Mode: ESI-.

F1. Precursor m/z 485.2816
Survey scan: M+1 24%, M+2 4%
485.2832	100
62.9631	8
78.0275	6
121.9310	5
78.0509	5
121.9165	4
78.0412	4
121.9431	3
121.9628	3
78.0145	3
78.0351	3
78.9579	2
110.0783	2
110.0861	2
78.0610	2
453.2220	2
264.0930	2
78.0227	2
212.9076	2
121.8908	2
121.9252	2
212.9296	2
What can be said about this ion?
Tentative composition C29H42O4P-. RT 2.4 min.

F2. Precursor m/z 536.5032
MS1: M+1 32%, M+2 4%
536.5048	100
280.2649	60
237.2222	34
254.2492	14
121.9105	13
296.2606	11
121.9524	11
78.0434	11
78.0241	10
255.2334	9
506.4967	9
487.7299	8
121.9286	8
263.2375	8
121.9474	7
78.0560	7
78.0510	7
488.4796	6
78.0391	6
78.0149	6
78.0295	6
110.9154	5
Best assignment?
Composition C34H66NO3-; not identified further. A better scan would help confirm this. RT 2.5 min.

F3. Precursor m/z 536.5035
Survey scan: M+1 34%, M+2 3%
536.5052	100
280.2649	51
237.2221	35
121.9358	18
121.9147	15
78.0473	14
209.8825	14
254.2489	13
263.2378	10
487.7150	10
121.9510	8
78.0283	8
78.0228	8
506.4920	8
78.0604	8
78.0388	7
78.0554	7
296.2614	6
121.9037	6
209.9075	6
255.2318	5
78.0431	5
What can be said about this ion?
Composition C34H66NO3-; not identified further. A better scan would help confirm this. RT 2.6 min.

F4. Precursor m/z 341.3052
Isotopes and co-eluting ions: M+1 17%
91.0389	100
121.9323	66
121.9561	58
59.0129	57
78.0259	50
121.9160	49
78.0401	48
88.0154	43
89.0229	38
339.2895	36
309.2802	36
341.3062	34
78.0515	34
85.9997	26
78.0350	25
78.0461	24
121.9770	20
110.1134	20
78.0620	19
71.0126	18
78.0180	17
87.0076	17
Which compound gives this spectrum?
Composition C21H41O3-; not identified further. A better scan would help confirm this. Much of the strong signal is not assigned to this ion. RT 2.6 min.

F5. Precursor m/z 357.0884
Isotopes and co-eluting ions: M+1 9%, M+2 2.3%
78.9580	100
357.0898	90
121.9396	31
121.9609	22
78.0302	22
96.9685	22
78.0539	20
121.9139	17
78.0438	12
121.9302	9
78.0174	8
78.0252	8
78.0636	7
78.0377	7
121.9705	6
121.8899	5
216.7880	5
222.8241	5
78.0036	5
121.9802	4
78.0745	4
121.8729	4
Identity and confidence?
Composition C11H22N2O7PS-; not identified further. RT 7.7 min.

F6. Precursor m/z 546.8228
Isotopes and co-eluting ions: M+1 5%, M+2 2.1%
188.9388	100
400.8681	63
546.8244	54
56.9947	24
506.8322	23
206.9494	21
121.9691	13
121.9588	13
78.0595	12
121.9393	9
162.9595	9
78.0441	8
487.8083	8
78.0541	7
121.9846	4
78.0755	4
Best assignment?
Reads as inorganic or metal-containing ion. (p = 0.80). RT 24.6 min.

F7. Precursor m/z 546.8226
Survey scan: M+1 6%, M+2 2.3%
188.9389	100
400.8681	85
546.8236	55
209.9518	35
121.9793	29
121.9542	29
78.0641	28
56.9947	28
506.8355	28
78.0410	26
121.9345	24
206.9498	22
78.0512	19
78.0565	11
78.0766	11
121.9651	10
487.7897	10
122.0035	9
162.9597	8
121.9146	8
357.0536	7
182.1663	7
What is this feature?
Reads as inorganic or metal-containing ion. (p = 0.80). RT 25.0 min.

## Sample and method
Source: Mus musculus
Instrument: Thermo Q Exactive HF hybrid Orbitrap
Treatment: vehicle (control)
Material: cultured cells
Run details: vehicle: Vehicle; chromatography: HILIC; SeQuant ZIC- pHILIC (150 x 2.1mm, 5um)
Dataset: Targeting Pancreatic Cancer Metabolic Dependencies through Glutamine Antagonism.
Accession: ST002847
